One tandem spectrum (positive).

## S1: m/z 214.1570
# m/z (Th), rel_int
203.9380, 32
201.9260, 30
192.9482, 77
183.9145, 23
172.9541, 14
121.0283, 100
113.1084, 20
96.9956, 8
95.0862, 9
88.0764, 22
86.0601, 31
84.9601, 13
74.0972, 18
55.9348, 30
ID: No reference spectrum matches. Formula: undetermined. By mass alone: 113.1084 C6H13N2+, 95.0862 C7H11+, 88.0764 C4H10NO+, 86.0601 C4H8NO+, 74.0972 C4H12N+. tR 0.1 min.

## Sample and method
Species: Homo sapiens
Acquired on: Q Exactive
Study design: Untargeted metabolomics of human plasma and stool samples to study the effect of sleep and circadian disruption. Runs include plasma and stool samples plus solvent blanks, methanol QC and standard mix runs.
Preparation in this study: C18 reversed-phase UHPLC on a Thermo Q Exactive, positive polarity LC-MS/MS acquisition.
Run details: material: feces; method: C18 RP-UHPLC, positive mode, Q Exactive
Study: ONR HumanStudy
Tags: Sleep
